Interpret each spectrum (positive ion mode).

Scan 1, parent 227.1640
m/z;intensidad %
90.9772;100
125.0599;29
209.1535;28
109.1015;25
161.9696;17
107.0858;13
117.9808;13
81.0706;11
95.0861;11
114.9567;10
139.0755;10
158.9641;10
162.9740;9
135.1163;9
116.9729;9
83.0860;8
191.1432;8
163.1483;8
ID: Ion formula C13H23O3+; adduct and structure open. It comes off at 6.5 min.

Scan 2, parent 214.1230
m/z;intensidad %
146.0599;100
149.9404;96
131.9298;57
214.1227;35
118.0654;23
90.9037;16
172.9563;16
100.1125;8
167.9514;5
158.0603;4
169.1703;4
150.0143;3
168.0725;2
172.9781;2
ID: Ion formula probably C14H16NO+. Some main peaks are unassigned, so the spectrum may be mixed. It comes off at 6.3 min.

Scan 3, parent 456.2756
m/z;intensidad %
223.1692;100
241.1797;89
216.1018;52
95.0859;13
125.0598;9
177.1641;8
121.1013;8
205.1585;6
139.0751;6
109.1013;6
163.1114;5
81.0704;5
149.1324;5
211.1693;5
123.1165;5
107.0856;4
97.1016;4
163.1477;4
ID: Ion formula probably C27H38NO5+. It comes off at 6.3 min.
Fragment ions: 81.0704 C6H9+ | 95.0859 C7H11+ | 97.1016 C7H13+ | 107.0856 C8H11+ | 109.1013 C8H13+ | 121.1013 C9H13+ | 123.1165 C9H15+ | 125.0598 C7H9O2+ | 139.0751 C8H11O2+ | 149.1324 C11H17+ | 163.1114 C11H15O+ | 163.1477 C12H19+ | 177.1641 C13H21+ | 205.1585 C14H21O+ | 211.1693 C13H23O2+ | 216.1018 C13H14NO2+ | 223.1692 C14H23O2+ | 241.1797 C14H25O3+

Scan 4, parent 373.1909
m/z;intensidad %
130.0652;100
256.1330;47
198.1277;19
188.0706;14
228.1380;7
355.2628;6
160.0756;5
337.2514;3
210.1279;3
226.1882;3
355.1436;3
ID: Ranked ion formulas (unconfirmed): C24H25N2O2+ (score 0.83, explains 75%). The first would be C24H24N2O2 as [M+H]+. If C24H25N2O2+: peaks explained: 256.1330 C16H18NO2+, 228.1380 C15H18NO+, 198.1277 C14H16N+, 188.0706 C11H10NO2+, 160.0756 C10H10NO+, 130.0652 C9H8N+. It comes off at 6.5 min.

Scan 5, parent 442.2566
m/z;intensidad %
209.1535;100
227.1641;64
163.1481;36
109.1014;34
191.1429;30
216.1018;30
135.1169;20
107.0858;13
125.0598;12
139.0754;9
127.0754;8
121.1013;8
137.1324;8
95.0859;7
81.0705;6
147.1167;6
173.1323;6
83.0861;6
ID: Ion formula probably C26H36NO5+. It comes off at 6.3 min.
Fragment ions: 81.0705 C6H9+ | 83.0861 C6H11+ | 95.0859 C7H11+ | 107.0858 C8H11+ | 109.1014 C8H13+ | 121.1013 C9H13+ | 125.0598 C7H9O2+ | 127.0754 C7H11O2+ | 135.1169 C10H15+ | 137.1324 C10H17+ | 139.0754 C8H11O2+ | 147.1167 C11H15+ | 163.1481 C12H19+ | 173.1323 C13H17+ | 191.1429 C13H19O+ | 209.1535 C13H21O2+ | 216.1018 C13H14NO2+ | 227.1641 C13H23O3+

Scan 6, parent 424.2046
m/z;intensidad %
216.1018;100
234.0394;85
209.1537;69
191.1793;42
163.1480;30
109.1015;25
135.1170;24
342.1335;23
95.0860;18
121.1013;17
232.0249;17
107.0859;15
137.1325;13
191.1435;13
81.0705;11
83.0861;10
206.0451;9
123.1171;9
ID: Low-mass fragments fit 163.1480 C12H19+, 137.1325 C10H17+, 135.1170 C10H15+, 123.1171 C9H15+, 121.1013 C9H13+, 109.1015 C8H13+, 107.0859 C8H11+, 95.0860 C7H11+, 83.0861 C6H11+, 81.0705 C6H9+. It comes off at 6.7 min.

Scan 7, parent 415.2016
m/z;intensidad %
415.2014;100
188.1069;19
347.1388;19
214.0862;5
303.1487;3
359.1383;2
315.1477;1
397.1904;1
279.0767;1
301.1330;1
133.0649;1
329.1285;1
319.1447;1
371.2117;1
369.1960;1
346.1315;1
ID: Ion formula probably C26H27N2O3+. Another ion of the same compound would help confirm this. It comes off at 6.5 min.
Fragment ions: 133.0649 C9H9O+ | 188.1069 C12H14NO+ | 214.0862 C13H12NO2+ | 279.0767 C16H11N2O3+ | 301.1330 C20H17N2O+ | 303.1487 C20H19N2O+ | 319.1447 C20H19N2O2+ | 329.1285 C21H17N2O2+ | 347.1388 C21H19N2O3+ | 359.1383 C22H19N2O3+ | 397.1904 C26H25N2O2+ | 415.2014 precursor

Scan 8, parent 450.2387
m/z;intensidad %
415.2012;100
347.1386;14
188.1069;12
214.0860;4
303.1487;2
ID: Ion formula probably C26H32N3O4+. Another ion of the same compound would help confirm this. It comes off at 6.5 min.
Fragment ions: 188.1069 C12H14NO+ | 214.0860 C13H12NO2+ | 347.1386 C21H19N2O3+ | 415.2012 C26H27N2O3+

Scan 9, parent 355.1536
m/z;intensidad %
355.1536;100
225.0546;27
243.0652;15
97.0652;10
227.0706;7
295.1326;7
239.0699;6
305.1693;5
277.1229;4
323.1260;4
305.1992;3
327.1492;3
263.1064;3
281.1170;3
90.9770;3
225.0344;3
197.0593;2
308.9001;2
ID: Ion formula probably C21H23O5+. It comes off at 6.3 min.
Fragment ions: 97.0652 C6H9O+ | 197.0593 C13H9O2+ | 225.0546 C14H9O3+ | 227.0706 C14H11O3+ | 239.0699 C15H11O3+ | 243.0652 C14H11O4+ | 263.1064 C18H15O2+ | 277.1229 C19H17O2+ | 281.1170 C18H17O3+ | 295.1326 C19H19O3+ | 355.1536 precursor

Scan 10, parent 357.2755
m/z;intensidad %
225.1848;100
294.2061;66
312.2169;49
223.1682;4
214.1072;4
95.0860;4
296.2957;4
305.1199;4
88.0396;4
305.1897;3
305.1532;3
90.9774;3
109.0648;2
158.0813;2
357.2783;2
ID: Ranked ion formulas (unconfirmed): C19H37N2O4+ (score 0.67, explains 73%). The first would be C19H36N2O4 as [M+H]+. If C19H37N2O4+: fragment formulas: 312.2169 C17H30NO4+, 294.2061 C17H28NO3+, 225.1848 C14H25O2+, 214.1072 C10H16NO4+. It comes off at 6.3 min.

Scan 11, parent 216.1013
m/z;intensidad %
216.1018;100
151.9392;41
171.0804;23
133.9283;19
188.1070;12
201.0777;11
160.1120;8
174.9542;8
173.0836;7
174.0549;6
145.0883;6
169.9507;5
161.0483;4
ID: Ion formula C13H14NO2+; adduct and structure open. It comes off at 6.8 min.

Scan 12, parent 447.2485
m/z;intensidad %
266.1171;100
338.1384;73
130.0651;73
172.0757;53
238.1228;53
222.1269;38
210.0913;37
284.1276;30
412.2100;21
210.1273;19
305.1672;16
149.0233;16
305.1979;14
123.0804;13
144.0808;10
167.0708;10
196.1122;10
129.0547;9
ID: Low-mass fragments fit 144.0808 C10H10N+, 130.0651 C9H8N+. Commonly read as 130.0651 (indole methylene), though other structures fit. It comes off at 6.3 min.

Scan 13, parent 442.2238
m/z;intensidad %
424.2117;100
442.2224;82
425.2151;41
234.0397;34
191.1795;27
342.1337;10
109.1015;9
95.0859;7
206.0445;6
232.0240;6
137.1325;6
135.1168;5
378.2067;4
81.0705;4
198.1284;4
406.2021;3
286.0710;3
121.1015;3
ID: Ion C25H32NO6+, likely [M+H]+ of C25H31NO6; structure open. It comes off at 6.8 min.
Fragment ions: 95.0859 C7H11+ | 109.1015 C8H13+ | 135.1168 C10H15+ | 137.1325 C10H17+ | 191.1795 C14H23+ | 206.0445 C10H8NO4+ | 232.0240 C11H6NO5+ | 234.0397 C11H8NO5+ | 342.1337 C19H20NO5+ | 424.2117 C25H30NO5+ | 442.2224 precursor

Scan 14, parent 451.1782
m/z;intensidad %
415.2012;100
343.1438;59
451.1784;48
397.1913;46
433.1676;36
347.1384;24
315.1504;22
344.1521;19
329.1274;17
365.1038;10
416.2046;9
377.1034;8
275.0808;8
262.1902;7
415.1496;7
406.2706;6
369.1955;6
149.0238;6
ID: Losses from the precursor: H2O to 433.1676, HCl to 415.2012. It comes off at 6.4 min.

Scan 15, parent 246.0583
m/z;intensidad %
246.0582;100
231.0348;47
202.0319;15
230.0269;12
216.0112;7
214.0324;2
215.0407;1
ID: Ion C13H12NO2S+, likely [M+H]+ of C13H11NO2S; structure open. It comes off at 6.5 min.
Fragment ions: 202.0319 C11H8NOS+ | 214.0324 C12H8NOS+ | 216.0112 C11H6NO2S+ | 230.0269 C12H8NO2S+ | 231.0348 C12H9NO2S+• | 246.0582 precursor

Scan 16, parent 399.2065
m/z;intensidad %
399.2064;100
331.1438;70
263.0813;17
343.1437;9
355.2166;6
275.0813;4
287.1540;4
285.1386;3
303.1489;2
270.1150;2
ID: Ion formula probably C26H27N2O2+. It comes off at 6.6 min.
Fragment ions: 263.0813 C16H11N2O2+ | 275.0813 C17H11N2O2+ | 285.1386 C20H17N2+ | 287.1540 C20H19N2+ | 331.1438 C21H19N2O2+ | 343.1437 C22H19N2O2+ | 355.2166 C25H27N2+ | 399.2064 precursor

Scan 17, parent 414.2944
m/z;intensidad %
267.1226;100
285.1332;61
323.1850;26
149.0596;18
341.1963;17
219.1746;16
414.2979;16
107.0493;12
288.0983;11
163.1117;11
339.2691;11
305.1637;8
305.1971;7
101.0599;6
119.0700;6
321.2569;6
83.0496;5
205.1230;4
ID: Low-mass fragments fit 119.0700 C5H11O3+, 101.0599 C5H9O2+. It comes off at 6.2 min.

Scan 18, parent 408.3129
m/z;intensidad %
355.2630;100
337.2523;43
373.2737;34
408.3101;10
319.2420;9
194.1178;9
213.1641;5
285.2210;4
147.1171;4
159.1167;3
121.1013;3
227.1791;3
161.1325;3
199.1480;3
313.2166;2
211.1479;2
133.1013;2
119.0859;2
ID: [M+NH4]+ of C24H38O4; probably 7alpha-hydroxy-3-oxo-5beta-cholan-24-oate, CC(CCC(=O)O)C1CCC2C3C(O)CC4CC(=O)CCC4(C)C3CCC12C or a near isomer. It comes off at 6.5 min.
Fragment ions: 194.1178 C11H16NO2+ | 213.1641 C16H21+ | 319.2420 C24H31+ | 337.2523 C24H33O+ | 355.2630 C24H35O2+ | 373.2737 C24H37O3+ | 408.3101 precursor
Chance of each structure for C24H38O4 [M+NH4]+: 12alpha-hydroxy-3-oxo-5beta-cholan-24-oate, CC(CCC(=O)O)C1CCC2C3CCC4CC(=O)CCC4(C)C3CC(O)C12C: 0.28 | 7alpha-hydroxy-3-oxo-5beta-cholan-24-oate, CC(CCC(=O)O)C1CCC2C3C(O)CC4CC(=O)CCC4(C)C3CCC12C: 0.21 | CC(CCC(=O)O)C1CCC2C3CC(=O)C4CC(O)CCC4(C)C3CCC12C: 0.03 | other: 0.48

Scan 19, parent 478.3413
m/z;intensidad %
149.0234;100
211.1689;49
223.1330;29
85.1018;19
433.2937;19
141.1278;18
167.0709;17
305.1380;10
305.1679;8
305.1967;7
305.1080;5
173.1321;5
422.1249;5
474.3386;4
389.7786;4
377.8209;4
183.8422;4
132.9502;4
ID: Low-mass fragments fit 173.1321 C13H17+, 141.1278 C9H17O+, 85.1018 C6H13+. It comes off at 6.9 min.

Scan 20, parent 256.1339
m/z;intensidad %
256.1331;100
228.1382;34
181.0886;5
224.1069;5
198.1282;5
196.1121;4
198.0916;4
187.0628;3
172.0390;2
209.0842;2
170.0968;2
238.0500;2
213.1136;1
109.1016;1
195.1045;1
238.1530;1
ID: Ion formula probably C16H18NO2+. It comes off at 6.5 min.
Fragment ions: 109.1016 C8H13+ | 170.0968 C12H12N+ | 172.0390 C10H6NO2+ | 181.0886 C13H11N+• | 196.1121 C14H14N+ | 198.0916 C13H12NO+ | 198.1282 C14H16N+ | 224.1069 C15H14NO+ | 228.1382 C15H18NO+ | 256.1331 precursor

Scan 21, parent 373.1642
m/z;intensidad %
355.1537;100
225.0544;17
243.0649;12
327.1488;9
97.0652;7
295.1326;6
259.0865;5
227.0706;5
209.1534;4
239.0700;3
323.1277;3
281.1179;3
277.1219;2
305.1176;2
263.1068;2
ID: Ion C21H25O6+, likely [M+H]+ of C21H24O6; structure open. It comes off at 6.3 min.
Fragment ions: 97.0652 C6H9O+ | 209.1534 C13H21O2+ | 225.0544 C14H9O3+ | 227.0706 C14H11O3+ | 243.0649 C14H11O4+ | 295.1326 C19H19O3+ | 355.1537 C21H23O5+

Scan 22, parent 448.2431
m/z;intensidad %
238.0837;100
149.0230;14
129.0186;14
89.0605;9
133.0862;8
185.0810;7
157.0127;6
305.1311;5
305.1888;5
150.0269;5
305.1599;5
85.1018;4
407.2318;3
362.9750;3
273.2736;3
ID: Low-mass fragments fit 133.0862 C6H13O3+, 89.0605 C4H9O2+. Ranked ion formulas (unconfirmed): C23H34N3O6+ (score 0.08, explains 87%). It comes off at 6.9 min.

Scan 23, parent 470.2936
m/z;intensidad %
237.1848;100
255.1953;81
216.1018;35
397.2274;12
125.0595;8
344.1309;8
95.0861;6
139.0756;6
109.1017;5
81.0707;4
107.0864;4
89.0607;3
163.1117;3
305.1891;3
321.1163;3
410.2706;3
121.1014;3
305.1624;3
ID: Ranked ion formulas (unconfirmed): C25H44NO5S+ (score 0.76, explains 84%). If C25H44NO5S+: fragment formulas: 255.1953 C15H27O3+, 237.1848 C15H25O2+, 216.1018 C13H14NO2+, 139.0756 C8H11O2+, 125.0595 C7H9O2+, 109.1017 C8H13+, 95.0861 C7H11+, 81.0707 C6H9+. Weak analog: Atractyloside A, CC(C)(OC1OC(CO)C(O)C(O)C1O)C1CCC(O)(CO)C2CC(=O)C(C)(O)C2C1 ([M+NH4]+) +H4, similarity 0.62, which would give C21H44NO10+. It comes off at 6.5 min.

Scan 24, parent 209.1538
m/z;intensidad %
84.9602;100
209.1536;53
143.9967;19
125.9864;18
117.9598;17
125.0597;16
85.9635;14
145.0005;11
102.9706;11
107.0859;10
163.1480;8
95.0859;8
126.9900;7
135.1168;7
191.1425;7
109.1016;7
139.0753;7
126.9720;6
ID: Ion formula C13H21O2+; adduct and structure open. This scan alone may not settle the call. Some main peaks are unassigned, so the spectrum may be mixed. It comes off at 6.3 min.

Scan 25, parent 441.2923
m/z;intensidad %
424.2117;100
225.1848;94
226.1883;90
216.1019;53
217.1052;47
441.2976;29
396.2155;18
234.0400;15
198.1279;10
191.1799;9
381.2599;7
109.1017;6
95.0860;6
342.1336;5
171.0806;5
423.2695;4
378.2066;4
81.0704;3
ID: Low-mass fragments fit 109.1017 C8H13+, 95.0860 C7H11+. It comes off at 6.9 min.

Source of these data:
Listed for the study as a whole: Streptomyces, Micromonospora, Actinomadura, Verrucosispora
Mass spectrometer: Q Exactive
Preparation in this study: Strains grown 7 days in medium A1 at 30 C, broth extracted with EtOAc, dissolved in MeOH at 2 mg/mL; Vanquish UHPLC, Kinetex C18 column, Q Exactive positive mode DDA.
Strain: PTE-072
Time: 7 days
Method: Q Exactive, C18, positive mode
Medium: medium A1
Extract: ethyl acetate
Material: bacterial culture crude extract
Dataset: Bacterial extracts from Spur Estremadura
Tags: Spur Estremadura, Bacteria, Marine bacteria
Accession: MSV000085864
